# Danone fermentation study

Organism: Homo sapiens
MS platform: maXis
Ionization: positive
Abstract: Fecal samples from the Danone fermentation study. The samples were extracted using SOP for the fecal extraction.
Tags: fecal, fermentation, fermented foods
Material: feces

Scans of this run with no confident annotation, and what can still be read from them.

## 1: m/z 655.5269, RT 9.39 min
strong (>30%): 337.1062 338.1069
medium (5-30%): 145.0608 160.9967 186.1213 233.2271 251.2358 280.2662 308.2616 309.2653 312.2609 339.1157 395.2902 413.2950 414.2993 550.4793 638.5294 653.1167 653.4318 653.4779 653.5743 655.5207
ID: Composition C37H71N2O7+; not identified further. A better scan would help confirm this.

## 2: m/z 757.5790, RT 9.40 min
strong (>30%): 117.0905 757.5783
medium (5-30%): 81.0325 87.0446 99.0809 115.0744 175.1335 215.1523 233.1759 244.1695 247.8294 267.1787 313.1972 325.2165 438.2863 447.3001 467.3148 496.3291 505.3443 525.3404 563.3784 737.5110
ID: Fragments with one fitting formula: 99.0809 C6H11O+, 87.0446 C4H7O2+.

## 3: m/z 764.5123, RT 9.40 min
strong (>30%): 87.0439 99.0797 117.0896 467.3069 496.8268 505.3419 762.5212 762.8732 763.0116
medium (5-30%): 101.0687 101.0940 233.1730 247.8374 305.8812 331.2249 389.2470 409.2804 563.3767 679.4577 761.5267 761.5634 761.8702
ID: Fragments with one fitting formula: 87.0439 C4H7O2+.

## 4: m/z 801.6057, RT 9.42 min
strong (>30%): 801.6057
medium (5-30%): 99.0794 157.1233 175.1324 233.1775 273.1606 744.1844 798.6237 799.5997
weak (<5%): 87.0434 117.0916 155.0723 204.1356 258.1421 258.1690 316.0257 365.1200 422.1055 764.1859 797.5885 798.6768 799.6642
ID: Fragments with one fitting formula: 117.0916 C6H13O2+, 87.0434 C4H7O2+.

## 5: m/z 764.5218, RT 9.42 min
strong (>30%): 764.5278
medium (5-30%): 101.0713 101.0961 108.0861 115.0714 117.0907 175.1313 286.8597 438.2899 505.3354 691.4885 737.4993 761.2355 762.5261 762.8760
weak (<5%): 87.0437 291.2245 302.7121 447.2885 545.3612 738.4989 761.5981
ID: Fragments with one fitting formula: 117.0907 C6H13O2+, 101.0961 C6H13O+, 101.0713 C4H9N2O+.

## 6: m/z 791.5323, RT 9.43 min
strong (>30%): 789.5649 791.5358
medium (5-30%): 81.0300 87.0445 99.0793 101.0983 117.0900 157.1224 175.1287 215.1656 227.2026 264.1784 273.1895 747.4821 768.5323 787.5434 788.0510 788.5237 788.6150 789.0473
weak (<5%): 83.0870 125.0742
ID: Fragments with one fitting formula: 157.1224 C9H17O2+, 87.0445 C4H7O2+.

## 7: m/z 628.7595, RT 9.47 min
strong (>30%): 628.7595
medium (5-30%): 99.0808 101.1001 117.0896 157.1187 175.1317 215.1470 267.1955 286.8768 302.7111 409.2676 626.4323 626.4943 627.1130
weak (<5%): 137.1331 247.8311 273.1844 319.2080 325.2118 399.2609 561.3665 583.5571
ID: Reads as inorganic or metal-containing ion. A better scan would help confirm this. Estimated probability 0.73.

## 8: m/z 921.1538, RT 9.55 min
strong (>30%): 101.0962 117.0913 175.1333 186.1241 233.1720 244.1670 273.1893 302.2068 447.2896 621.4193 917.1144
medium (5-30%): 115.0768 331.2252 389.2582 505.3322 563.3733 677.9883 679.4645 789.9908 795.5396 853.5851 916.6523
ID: Fragments with one fitting formula: 117.0913 C6H13O2+, 101.0962 C6H13O+.

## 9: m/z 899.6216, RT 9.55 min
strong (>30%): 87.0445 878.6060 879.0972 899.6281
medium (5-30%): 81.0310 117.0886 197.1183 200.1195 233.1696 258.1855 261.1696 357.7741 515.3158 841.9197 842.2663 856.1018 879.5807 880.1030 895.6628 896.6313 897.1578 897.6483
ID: Fragments with one fitting formula: 87.0445 C4H7O2+.

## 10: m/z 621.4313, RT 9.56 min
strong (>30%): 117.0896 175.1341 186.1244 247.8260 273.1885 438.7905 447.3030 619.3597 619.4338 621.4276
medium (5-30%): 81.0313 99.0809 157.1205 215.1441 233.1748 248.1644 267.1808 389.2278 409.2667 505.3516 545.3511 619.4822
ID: Fragments with one fitting formula: 99.0809 C6H11O+.

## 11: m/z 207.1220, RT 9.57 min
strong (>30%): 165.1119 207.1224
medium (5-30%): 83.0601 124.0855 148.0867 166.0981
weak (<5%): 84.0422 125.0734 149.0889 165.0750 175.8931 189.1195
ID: Precursor loses C2H2O to 165.1119. Fragments with one fitting formula: 148.0867 C8H10N3+, 83.0601 C4H7N2+.

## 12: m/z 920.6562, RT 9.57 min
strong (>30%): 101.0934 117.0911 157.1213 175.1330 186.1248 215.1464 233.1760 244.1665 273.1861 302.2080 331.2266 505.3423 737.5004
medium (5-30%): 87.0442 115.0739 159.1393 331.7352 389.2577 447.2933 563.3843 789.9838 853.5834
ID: Fragments with one fitting formula: 117.0911 C6H13O2+, 87.0442 C4H7O2+.

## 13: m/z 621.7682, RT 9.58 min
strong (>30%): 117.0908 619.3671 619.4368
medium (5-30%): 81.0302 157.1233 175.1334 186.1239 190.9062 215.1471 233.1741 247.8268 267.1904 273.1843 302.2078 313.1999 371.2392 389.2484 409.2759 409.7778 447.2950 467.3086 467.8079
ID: Fragments with one fitting formula: 117.0908 C6H13O2+.

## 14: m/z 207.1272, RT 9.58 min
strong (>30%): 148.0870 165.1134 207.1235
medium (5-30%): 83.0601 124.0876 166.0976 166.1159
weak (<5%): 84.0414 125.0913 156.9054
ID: No confident match or formula.

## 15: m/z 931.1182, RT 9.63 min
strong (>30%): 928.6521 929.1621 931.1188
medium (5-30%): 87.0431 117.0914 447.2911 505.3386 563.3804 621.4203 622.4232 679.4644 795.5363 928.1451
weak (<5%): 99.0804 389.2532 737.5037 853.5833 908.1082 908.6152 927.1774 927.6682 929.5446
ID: Fragments with one fitting formula: 117.0914 C6H13O2+, 99.0804 C6H11O+.

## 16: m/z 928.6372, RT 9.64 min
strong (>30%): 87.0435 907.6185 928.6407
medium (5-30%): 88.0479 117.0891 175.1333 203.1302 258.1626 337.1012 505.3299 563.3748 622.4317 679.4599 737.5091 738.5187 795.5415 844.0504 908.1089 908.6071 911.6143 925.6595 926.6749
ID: Fragments with one fitting formula: 87.0435 C4H7O2+.

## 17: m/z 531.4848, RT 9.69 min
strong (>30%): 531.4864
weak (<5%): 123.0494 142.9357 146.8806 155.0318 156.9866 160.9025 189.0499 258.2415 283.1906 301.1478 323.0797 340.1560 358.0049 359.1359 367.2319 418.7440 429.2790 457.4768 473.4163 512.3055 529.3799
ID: Composition C32H64N2NaO2+; not identified further. This ion alone may not settle the call.

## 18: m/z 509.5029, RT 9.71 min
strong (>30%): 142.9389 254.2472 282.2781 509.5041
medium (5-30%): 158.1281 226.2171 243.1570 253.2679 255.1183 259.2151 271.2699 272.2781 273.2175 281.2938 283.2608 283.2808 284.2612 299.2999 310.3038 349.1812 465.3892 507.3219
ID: Tentatively N-[2-(tetradecanoylamino)ethyl]hexadecanamide, CCCCCCCCCCCCCCCC(=O)NCCNC(=O)CCCCCCCCCCCCC or a related isomer (C32H64N2O2, [M+H]+). A better scan would help confirm this. Estimated probability 0.59.
Ranked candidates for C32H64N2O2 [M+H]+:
- N-[2-(tetradecanoylamino)ethyl]hexadecanamide, CCCCCCCCCCCCCCCC(=O)NCCNC(=O)CCCCCCCCCCCCC (59%)
- other (41%)

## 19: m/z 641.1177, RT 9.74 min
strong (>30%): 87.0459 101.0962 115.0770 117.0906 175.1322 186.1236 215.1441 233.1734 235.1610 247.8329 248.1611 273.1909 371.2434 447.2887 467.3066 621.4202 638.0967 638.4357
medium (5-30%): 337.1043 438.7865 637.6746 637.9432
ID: Fragments with one fitting formula: 117.0906 C6H13O2+, 101.0962 C6H13O+.

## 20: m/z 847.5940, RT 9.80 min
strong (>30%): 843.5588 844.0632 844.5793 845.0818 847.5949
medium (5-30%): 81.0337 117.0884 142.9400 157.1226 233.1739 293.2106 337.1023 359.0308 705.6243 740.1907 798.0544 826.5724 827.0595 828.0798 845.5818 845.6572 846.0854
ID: Fragments with one fitting formula: 157.1226 C9H17O2+, 81.0337 C5H5O+.

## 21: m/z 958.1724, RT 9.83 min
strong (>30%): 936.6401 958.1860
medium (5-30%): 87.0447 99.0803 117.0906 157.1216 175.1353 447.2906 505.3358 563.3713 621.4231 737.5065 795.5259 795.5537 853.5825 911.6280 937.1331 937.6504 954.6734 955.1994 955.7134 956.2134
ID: Fragments with one fitting formula: 99.0803 C6H11O+, 87.0447 C4H7O2+.

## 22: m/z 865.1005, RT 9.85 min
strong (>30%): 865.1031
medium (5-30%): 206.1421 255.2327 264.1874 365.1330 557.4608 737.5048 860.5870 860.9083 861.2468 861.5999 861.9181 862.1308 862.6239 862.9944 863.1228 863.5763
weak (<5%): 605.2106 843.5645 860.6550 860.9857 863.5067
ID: No annotation.
